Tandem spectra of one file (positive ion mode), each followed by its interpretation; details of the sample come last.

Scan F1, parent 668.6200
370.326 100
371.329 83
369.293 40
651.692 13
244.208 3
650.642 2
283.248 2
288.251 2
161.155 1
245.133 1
Ion formula probably C41H82NO5+. This scan alone may not settle the call. Some main peaks are unassigned, so the spectrum may be mixed. tR 1713 s.

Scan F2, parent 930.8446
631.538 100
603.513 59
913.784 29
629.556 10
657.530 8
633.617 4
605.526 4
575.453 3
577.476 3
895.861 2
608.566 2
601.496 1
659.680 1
The ion is C59H112NO6+. This scan alone may not settle the call. Some main peaks are unassigned, so the spectrum may be mixed. tR 1717 s.

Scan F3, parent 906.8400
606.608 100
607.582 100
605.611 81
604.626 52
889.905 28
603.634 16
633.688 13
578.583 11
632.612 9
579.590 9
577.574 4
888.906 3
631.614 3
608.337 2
Ion formula probably C57H110NO6+. What was isolated is the M+2 isotope of that ion. tR 1717 s.

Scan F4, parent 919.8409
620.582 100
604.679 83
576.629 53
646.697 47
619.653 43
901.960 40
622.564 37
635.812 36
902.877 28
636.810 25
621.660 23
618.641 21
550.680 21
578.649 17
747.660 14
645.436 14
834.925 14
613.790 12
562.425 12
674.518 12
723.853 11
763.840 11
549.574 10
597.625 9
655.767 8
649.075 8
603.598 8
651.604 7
Ion formula probably C57H111N2O6+. Another ion of the same compound would help confirm this. tR 1718 s.

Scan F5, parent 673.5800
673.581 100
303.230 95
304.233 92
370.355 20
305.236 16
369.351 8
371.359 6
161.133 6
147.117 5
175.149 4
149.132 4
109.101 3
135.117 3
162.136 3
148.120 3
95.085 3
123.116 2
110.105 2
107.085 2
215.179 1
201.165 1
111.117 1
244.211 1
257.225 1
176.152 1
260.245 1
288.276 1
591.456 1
Ion formula probably C45H76NaO2+. What was isolated is the M+2 isotope of that ion. tR 1711 s.

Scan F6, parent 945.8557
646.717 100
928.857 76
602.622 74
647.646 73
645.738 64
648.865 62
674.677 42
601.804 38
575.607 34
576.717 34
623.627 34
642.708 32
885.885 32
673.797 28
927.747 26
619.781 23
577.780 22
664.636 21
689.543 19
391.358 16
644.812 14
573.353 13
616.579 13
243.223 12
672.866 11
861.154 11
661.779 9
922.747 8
Ion formula probably C59H113N2O6+. Another ion of the same compound would help confirm this. tR 1716 s.

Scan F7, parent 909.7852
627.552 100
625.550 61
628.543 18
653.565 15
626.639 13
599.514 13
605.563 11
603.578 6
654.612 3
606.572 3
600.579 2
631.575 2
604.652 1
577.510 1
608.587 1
The ion is C57H106NaO6+. This scan alone may not settle the call. tR 1716 s.

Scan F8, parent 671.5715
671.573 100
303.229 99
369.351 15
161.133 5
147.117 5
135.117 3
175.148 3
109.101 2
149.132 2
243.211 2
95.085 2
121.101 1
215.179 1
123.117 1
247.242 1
A weak lead: CE 18:2, C45H76O2, [M+Na]+. tR 1712 s.
Fragment ions: 147.117 = C11H15+ | 161.133 = C12H17+ | 303.229 = C18H32NaO2+ | 369.351 = C27H45+ | 671.573 = C45H76NaO2+ precursor

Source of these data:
Mass spectrometer: LTQ Velos ETD
Study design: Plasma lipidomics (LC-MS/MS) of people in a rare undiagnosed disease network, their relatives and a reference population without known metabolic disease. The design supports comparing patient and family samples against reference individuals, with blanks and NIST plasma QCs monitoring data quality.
Method: LC-MS/MS lipidomics positive mode
Run type: pooled QC
Project: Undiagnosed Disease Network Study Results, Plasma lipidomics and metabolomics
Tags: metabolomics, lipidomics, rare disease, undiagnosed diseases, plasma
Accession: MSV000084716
